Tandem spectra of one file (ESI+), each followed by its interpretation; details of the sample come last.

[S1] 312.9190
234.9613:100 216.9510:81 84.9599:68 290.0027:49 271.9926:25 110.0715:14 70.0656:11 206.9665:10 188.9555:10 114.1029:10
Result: Likely inorganic or metal-containing ion. Retention 0.2 min.

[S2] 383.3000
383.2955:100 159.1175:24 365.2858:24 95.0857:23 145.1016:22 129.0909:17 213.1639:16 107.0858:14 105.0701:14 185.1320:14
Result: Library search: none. No confident formula. By mass alone: 159.1175 C12H15+, 145.1016 C11H13+, 129.0909 C7H13O2+, 107.0858 C8H11+, 105.0701 C8H9+, 95.0857 C7H11+. Retention 3.8 min.

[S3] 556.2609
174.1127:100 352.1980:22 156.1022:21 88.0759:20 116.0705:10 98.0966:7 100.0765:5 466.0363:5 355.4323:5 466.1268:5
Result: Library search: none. Ranked ion formulas (unconfirmed): C23H42NO14+ 0.51. Under C23H42NO14+: peaks explained: 352.1980 C15H30NO8+, 174.1127 C8H16NO3+, 156.1022 C8H14NO2+. Retention 0.6 min.

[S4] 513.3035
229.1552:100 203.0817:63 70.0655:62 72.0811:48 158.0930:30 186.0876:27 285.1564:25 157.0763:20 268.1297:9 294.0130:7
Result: Tentative composition C23H41N6O7+. Retention 2.7 min.
Fragment ions: 285.1564 C12H21N4O4+; 268.1297 C12H18N3O4+; 229.1552 C11H21N2O3+; 203.0817 C11H11N2O2+; 186.0876 C7H12N3O3+; 158.0930 C6H12N3O2+; 157.0763 C10H9N2+; 72.0811 C4H10N+; 70.0655 C4H8N+

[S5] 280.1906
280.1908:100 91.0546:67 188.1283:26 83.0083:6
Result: Ion C16H26NO3+, likely [M+H]+ of C16H25NO3; structure open. Retention 1.8 min.
Fragment ions: 280.1908 C16H26NO3+ (precursor); 188.1283 C9H18NO3+ loss of C7H8; 91.0546 C7H7+

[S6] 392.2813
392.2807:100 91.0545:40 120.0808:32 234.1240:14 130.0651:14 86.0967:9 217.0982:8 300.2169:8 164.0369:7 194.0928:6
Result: Tentative composition C23H38NO4+. This scan alone may not settle the call. Retention 2.9 min.
Fragment ions: 392.2807 C23H38NO4+ (precursor); 300.2169 C16H30NO4+ loss of C7H8; 130.0651 C9H8N+; 120.0808 C8H10N+; 91.0545 C7H7+; 86.0967 C5H12N+

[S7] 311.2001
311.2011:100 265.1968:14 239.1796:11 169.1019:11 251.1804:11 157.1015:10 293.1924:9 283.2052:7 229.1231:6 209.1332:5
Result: Composition C21H27O2+; not identified further. Retention 3.0 min.
Fragment ions: 311.2011 C21H27O2+ (precursor); 283.2052 C20H27O+ loss of CO; 251.1804 C19H23+ loss of C2H4O2; 239.1796 C18H23+ loss of C3H4O2; 229.1231 C15H17O2+ loss of C6H10; 209.1332 C16H17+; 169.1019 C13H13+; 157.1015 C12H13+

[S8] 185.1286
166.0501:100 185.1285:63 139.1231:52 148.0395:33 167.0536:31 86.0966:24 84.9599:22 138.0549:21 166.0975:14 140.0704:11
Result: Composition C9H17N2O2+; not identified further. This ion alone may not settle the call. Some main peaks are unassigned, so the spectrum may be mixed. Retention 0.5 min.

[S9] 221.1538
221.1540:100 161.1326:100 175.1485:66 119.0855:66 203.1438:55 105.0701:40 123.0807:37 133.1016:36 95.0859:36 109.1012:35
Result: Composition C14H21O2+; not identified further. This scan alone may not settle the call. Retention 3.4 min.
Fragment ions: 221.1540 C14H21O2+ (precursor); 203.1438 C14H19O+ loss of H2O; 175.1485 C13H19+ loss of CH2O2; 161.1326 C12H17+ loss of C2H4O2; 133.1016 C10H13+ loss of C4H8O2; 123.0807 C8H11O+ loss of C6H10O; 119.0855 C9H11+; 109.1012 C8H13+; 105.0701 C8H9+; 95.0859 C7H11+

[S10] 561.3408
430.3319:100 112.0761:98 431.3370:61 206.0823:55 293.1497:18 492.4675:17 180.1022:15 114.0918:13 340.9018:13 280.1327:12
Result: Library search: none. No confident formula. By mass alone: 114.0918 C6H12NO+, 112.0761 C6H10NO+. Retention 4.1 min.

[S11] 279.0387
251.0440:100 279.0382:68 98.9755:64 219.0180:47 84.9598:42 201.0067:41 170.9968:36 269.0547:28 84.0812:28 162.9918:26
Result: Reads as calcium adduct ion (CaC8H15O8+). Retention 0.3 min.

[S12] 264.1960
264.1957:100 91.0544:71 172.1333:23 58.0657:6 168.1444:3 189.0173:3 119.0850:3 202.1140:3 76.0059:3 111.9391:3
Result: Ion C16H26NO2+, likely [M]+ of C16H26NO2; structure open. Retention 2.7 min.
Ranked candidates for C16H26NO2 [M]+: C[N+](C)(CCCCCCC(=O)O)Cc1ccccc1 (in silico) (18%); other (82%)
Fragment ions: 264.1957 C16H26NO2+ (precursor); 172.1333 C9H18NO2+ loss of C7H8; 119.0850 C9H11+; 91.0544 C7H7+; 58.0657 C3H8N+

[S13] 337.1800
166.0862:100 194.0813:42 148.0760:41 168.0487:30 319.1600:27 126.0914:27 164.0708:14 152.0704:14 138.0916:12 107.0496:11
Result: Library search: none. No confident formula. By mass alone: 138.0916 C8H12NO+, 126.0914 C7H12NO+, 107.0496 C7H7O+. Retention 3.2 min.

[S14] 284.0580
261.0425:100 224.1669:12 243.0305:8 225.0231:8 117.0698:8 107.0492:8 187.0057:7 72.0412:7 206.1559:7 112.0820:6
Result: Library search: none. No confident formula. By mass alone: 117.0698 C9H9+, 107.0492 C7H7O+. Retention 3.3 min.

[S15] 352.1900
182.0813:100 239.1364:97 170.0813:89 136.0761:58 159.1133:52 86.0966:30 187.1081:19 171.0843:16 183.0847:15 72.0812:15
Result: Tentative composition C14H30N3O5S+. This ion alone may not settle the call. Retention 2.5 min.
Fragment ions: 187.1081 C8H15N2O3+; 182.0813 C9H12NO3+; 170.0813 C8H12NO3+; 159.1133 C7H15N2O2+; 136.0761 C8H10NO+; 86.0966 C5H12N+; 72.0812 C4H10N+

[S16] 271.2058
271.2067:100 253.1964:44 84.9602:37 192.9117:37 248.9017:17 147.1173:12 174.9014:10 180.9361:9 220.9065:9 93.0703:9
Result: Ion C19H27O+, likely [M+H]+ of C19H26O; structure open. Retention 2.2 min.

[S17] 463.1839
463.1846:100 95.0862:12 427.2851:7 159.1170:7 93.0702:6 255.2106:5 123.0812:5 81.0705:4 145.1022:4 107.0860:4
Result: Tentative composition C24H28N2NaO6+. This ion alone may not settle the call. Retention 3.8 min.
Fragment ions: 463.1846 C24H28N2NaO6+ (precursor); 159.1170 C12H15+; 145.1022 C11H13+; 123.0812 C8H11O+; 107.0860 C8H11+; 95.0862 C7H11+; 93.0702 C7H9+; 81.0705 C6H9+

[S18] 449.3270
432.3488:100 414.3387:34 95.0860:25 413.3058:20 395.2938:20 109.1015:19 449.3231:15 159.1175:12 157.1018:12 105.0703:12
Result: Tentative composition C27H45O5+. Retention 4.0 min.
Ranked candidates for C27H44O5 [M+H]+: 2-Deoxyecdysone, CC(C(O)CCC(C)(C)O)C1CCC2(O)C3=CC(=O)C4CC(O)CCC4(C)C3CCC12C (15%); other (85%)
Fragment ions: 449.3231 C27H45O5+ (precursor); 413.3058 C27H41O3+ loss of 2 H2O; 395.2938 C27H39O2+ loss of 3 H2O; 159.1175 C12H15+; 157.1018 C12H13+; 109.1015 C8H13+; 105.0703 C8H9+; 95.0860 C7H11+

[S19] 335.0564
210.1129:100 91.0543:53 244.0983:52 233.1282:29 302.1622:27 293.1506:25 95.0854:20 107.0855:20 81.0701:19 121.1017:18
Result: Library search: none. No confident formula. By mass alone: 121.1017 C9H13+, 107.0855 C8H11+, 95.0854 C7H11+, 91.0543 C7H7+, 81.0701 C6H9+. Often a marker: 91.0543 (benzyl or tropylium); isomers are possible. Retention 3.7 min.

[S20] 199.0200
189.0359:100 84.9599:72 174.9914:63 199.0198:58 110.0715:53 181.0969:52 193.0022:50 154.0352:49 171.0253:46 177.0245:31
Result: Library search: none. No confident formula. Precursor loses CO to 171.0253. Retention 0.3 min.

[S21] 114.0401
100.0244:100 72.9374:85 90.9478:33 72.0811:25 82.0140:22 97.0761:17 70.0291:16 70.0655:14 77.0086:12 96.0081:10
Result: Reads as magnesium adduct ion (MgC3H8NO2+). Retention 0.3 min.

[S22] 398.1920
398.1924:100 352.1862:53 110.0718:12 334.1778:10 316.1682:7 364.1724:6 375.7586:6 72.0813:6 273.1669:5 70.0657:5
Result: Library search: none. Ranked ion formulas (unconfirmed): C18H28N3O7+ 0.60. Top candidate: [M+H]+ of C18H27N3O7. Under C18H28N3O7+: peaks explained: 352.1862 C17H26N3O5+, 334.1778 C17H24N3O4+, 110.0718 C5H8N3+, 72.0813 C4H10N+, 70.0657 C4H8N+. Precursor loses CH2O2 to 352.1862, CH2O2 + H2O to 334.1778. Retention 2.3 min.

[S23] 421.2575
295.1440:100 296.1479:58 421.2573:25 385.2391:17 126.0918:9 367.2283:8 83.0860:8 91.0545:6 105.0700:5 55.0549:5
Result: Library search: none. No confident formula. By mass alone: 126.0918 C7H12NO+, 91.0545 C7H7+, 83.0860 C6H11+. Retention 3.8 min.

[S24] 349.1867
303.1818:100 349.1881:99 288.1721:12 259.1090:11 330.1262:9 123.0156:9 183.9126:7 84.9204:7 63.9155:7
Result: Tentative composition C17H25N4O4+. Retention 2.0 min.
Fragment ions: 349.1881 C17H25N4O4+ (precursor); 303.1818 C16H23N4O2+ loss of CH2O2; 288.1721 C16H22N3O2+ loss of CH3NO2; 259.1090 C14H15N2O3+ loss of C3H10N2O

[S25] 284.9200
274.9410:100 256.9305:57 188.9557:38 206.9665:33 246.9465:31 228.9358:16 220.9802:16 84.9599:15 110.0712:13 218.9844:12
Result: Likely inorganic or metal-containing ion. Retention 0.2 min.

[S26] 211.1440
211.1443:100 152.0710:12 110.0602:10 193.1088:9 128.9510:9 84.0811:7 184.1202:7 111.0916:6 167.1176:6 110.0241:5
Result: Ion C11H19N2O2+, likely [M+H]+ of C11H18N2O2; structure open. Retention 0.6 min.
Fragment ions: 211.1443 C11H19N2O2+ (precursor); 167.1176 C9H15N2O+ loss of C2H4O; 152.0710 C8H10NO2+ loss of C3H9N; 111.0916 C6H11N2+; 110.0602 C6H8NO+; 110.0241 C5H4NO2+; 84.0811 C5H10N+

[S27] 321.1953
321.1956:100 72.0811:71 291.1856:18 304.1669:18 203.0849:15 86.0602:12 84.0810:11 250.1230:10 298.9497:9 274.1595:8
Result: Ion C13H29N4O3S+, likely [M+H]+ of C13H28N4O3S; structure open. Retention 0.3 min.
Fragment ions: 321.1956 C13H29N4O3S+ (precursor); 291.1856 C12H27N4O2S+ loss of CH2O; 274.1595 C12H24N3O2S+ loss of CH5NO; 250.1230 C9H20N3O3S+ loss of C4H9N; 203.0849 C8H15N2O2S+; 86.0602 C4H8NO+; 84.0810 C5H10N+; 72.0811 C4H10N+

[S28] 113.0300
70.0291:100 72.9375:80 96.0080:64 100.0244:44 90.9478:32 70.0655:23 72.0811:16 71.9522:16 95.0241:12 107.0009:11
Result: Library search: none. No confident formula. Retention 0.3 min.

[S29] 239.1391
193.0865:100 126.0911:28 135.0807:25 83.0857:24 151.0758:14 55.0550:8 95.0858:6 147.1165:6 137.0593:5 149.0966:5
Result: Ion C12H19N2O3+, likely [M+H]+ of C12H18N2O3; structure open. This scan alone may not settle the call. Retention 3.2 min.
Fragment ions: 193.0865 C11H13O3+ loss of CH6N2; 151.0758 C9H11O2+ loss of C3H8N2O; 149.0966 C10H13O+ loss of C2H6N2O2; 147.1165 C11H15+ loss of CH4N2O3; 137.0593 C8H9O2+; 135.0807 C9H11O+; 126.0911 C7H12NO+; 95.0858 C7H11+; 83.0857 C6H11+; 55.0550 C4H7+

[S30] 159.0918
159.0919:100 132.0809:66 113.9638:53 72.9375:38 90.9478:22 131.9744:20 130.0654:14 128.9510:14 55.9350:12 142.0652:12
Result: Composition C10H11N2+; not identified further. This scan alone may not settle the call. Retention 0.9 min.

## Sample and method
Species: Rattus norvegicus
MS platform: Q Exactive
Preparation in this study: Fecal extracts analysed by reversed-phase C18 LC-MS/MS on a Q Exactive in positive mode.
Sample: material: feces; treatment: control diet; setting: normal light-dark cycle
Title: ONR Primary - Rat - fecal
Accession: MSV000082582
